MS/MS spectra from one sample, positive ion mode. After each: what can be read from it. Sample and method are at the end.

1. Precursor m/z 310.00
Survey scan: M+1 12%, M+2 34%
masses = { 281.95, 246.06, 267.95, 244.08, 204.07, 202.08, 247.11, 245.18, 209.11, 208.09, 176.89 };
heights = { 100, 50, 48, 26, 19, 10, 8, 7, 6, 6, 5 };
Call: Reads as inorganic or metal-containing ion. A better scan would help confirm this. Estimated probability 0.78. tR 354 s. CE 35.

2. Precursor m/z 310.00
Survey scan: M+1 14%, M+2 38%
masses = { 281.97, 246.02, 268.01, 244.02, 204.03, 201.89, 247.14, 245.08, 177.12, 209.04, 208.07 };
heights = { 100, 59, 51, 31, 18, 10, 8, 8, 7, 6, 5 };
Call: Reads as inorganic or metal-containing ion. A better scan would help confirm this. Estimated probability 0.78. tR 363 s. CE 35.

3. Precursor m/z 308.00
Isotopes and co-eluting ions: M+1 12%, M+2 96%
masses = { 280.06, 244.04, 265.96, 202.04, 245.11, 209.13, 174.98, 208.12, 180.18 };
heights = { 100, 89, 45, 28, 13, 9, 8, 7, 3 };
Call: Reads as inorganic or metal-containing ion. A better scan would help confirm this. Estimated probability 0.78. tR 351 s. CE 35.

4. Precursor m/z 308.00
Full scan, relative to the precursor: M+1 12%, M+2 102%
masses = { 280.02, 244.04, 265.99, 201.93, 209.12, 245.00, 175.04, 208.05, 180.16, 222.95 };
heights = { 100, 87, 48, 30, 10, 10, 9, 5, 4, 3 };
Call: Reads as inorganic or metal-containing ion. A better scan would help confirm this. Estimated probability 0.78. tR 342 s. CE 35.

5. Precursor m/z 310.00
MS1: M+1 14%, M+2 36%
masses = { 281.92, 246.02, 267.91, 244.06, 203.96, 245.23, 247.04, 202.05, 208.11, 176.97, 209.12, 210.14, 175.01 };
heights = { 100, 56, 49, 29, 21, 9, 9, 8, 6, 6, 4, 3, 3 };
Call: Reads as inorganic or metal-containing ion. A better scan would help confirm this. Estimated probability 0.78. tR 348 s. CE 35.

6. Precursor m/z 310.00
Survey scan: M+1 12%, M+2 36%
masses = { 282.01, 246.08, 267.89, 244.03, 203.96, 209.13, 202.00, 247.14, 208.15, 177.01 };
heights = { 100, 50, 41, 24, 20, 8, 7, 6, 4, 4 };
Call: Reads as inorganic or metal-containing ion. A better scan would help confirm this. Estimated probability 0.78. tR 360 s. CE 35.

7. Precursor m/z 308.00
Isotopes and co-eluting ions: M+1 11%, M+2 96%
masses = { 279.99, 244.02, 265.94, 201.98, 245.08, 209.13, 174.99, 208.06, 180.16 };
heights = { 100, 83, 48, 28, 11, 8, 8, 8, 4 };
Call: Reads as inorganic or metal-containing ion. A better scan would help confirm this. Estimated probability 0.78. tR 350 s. CE 35.

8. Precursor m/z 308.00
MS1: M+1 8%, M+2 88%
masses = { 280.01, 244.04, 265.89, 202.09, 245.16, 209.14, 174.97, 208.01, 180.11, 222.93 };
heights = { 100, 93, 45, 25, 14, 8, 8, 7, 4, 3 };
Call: Reads as inorganic or metal-containing ion. A better scan would help confirm this. Estimated probability 0.78. tR 348 s. CE 35.

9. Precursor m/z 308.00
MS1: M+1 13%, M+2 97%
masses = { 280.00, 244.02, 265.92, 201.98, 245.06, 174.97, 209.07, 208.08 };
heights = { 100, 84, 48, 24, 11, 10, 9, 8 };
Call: Reads as inorganic or metal-containing ion. A better scan would help confirm this. Estimated probability 0.78. tR 345 s. CE 35.

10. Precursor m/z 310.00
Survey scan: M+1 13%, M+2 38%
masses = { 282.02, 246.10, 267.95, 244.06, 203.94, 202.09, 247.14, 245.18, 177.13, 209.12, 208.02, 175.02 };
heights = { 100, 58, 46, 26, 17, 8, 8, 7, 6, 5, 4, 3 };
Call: Reads as inorganic or metal-containing ion. A better scan would help confirm this. Estimated probability 0.78. tR 347 s. CE 35.

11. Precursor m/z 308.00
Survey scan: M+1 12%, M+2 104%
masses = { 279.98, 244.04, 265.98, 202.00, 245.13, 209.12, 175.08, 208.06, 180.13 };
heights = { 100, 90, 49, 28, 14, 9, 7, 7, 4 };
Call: Reads as inorganic or metal-containing ion. A better scan would help confirm this. Estimated probability 0.78. tR 344 s. CE 35.

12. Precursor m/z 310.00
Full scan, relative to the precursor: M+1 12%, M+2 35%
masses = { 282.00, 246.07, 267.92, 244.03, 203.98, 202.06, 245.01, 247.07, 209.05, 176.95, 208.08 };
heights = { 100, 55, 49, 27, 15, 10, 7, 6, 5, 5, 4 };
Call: Reads as inorganic or metal-containing ion. A better scan would help confirm this. Estimated probability 0.78. tR 356 s. CE 35.

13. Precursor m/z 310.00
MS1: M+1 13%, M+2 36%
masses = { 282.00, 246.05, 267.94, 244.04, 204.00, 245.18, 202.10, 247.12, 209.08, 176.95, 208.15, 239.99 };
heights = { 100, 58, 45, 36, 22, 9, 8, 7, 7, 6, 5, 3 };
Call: Reads as inorganic or metal-containing ion. A better scan would help confirm this. Estimated probability 0.78. tR 361 s. CE 35.

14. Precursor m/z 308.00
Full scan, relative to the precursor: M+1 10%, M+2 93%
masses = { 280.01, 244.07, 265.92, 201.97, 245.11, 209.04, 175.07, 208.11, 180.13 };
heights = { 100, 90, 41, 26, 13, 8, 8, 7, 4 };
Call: Reads as inorganic or metal-containing ion. A better scan would help confirm this. Estimated probability 0.78. tR 360 s. CE 35.

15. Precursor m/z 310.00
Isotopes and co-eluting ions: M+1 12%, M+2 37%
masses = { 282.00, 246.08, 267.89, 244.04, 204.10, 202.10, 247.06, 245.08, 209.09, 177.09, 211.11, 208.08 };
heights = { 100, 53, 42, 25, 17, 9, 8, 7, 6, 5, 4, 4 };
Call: Reads as inorganic or metal-containing ion. A better scan would help confirm this. Estimated probability 0.78. tR 351 s. CE 35.

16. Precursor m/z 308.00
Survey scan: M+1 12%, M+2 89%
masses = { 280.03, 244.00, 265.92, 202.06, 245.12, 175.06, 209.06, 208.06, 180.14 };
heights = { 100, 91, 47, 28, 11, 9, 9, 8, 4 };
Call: Reads as inorganic or metal-containing ion. A better scan would help confirm this. Estimated probability 0.78. tR 354 s. CE 35.

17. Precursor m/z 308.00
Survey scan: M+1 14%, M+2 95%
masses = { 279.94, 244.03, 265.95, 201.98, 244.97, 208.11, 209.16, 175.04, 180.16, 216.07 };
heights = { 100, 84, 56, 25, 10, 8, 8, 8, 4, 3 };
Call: Reads as inorganic or metal-containing ion. A better scan would help confirm this. Estimated probability 0.78. tR 356 s. CE 35.

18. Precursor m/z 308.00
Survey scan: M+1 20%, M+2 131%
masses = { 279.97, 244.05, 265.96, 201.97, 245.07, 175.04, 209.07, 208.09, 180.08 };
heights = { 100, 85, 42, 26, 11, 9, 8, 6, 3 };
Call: Reads as inorganic or metal-containing ion. A better scan would help confirm this. Estimated probability 0.78. tR 359 s. CE 35.

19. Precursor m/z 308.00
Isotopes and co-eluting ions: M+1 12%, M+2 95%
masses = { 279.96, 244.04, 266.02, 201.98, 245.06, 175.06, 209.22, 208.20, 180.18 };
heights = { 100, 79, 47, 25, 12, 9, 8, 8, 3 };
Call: Reads as inorganic or metal-containing ion. A better scan would help confirm this. Estimated probability 0.78. tR 353 s. CE 35.

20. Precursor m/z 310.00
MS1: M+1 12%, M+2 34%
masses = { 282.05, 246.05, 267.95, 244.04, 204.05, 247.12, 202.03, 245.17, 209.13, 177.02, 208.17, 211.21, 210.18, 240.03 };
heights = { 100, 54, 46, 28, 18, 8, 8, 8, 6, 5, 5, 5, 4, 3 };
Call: Reads as inorganic or metal-containing ion. A better scan would help confirm this. Estimated probability 0.78. tR 341 s. CE 35.

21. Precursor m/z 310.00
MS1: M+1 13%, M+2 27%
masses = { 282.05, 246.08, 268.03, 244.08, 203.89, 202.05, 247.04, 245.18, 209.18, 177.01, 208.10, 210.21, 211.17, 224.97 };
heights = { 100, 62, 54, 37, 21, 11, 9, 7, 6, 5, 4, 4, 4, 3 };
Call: Reads as inorganic or metal-containing ion. A better scan would help confirm this. Estimated probability 0.78. tR 358 s. CE 35.

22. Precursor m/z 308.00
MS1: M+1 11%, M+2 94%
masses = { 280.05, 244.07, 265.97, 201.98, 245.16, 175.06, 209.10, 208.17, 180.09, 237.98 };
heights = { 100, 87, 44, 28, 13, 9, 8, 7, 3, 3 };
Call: Reads as inorganic or metal-containing ion. A better scan would help confirm this. Estimated probability 0.78. tR 347 s. CE 35.

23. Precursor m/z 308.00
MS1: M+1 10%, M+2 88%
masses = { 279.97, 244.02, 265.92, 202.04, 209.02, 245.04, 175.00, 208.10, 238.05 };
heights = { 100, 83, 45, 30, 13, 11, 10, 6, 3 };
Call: Reads as inorganic or metal-containing ion. A better scan would help confirm this. Estimated probability 0.78. tR 357 s. CE 35.

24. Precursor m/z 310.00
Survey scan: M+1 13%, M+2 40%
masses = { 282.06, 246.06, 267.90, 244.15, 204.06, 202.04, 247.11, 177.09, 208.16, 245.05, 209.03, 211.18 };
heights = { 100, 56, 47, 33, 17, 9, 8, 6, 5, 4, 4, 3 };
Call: Reads as inorganic or metal-containing ion. A better scan would help confirm this. Estimated probability 0.78. tR 357 s. CE 35.

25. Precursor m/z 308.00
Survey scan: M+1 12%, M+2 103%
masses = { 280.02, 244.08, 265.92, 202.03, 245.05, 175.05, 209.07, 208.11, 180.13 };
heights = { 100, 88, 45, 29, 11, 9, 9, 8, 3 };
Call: Reads as inorganic or metal-containing ion. A better scan would help confirm this. Estimated probability 0.78. tR 363 s. CE 35.

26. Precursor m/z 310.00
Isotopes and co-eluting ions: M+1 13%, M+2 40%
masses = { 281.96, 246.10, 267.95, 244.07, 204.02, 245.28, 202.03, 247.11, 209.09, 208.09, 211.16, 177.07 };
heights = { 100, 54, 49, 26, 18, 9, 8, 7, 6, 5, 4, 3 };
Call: Reads as inorganic or metal-containing ion. A better scan would help confirm this. Estimated probability 0.78. tR 343 s. CE 35.

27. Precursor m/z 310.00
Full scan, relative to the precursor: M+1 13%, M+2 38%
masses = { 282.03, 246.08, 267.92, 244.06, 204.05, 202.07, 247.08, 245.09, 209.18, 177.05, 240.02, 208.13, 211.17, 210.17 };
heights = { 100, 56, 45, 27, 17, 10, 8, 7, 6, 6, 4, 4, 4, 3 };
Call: Reads as inorganic or metal-containing ion. A better scan would help confirm this. Estimated probability 0.78. tR 350 s. CE 35.

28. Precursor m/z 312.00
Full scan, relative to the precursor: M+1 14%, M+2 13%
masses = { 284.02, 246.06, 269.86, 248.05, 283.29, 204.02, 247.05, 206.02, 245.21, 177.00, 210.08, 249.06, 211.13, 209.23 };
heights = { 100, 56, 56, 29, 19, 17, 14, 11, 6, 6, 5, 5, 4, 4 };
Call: Reads as inorganic or metal-containing ion. A better scan would help confirm this. Estimated probability 0.78. tR 343 s. CE 35.

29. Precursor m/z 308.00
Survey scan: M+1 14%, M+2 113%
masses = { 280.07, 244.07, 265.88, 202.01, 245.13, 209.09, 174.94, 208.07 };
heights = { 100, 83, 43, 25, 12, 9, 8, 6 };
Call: Reads as inorganic or metal-containing ion. A better scan would help confirm this. Estimated probability 0.78. tR 361 s. CE 35.

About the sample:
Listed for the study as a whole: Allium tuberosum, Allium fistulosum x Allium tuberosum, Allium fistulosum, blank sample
Instrument: LTQ-FT (Thermo Fisher Scientific)
This injection: organism: Allium fistulosum x Allium tuberosum; tissue: leaf; cultivar: Nakamidori
Dataset: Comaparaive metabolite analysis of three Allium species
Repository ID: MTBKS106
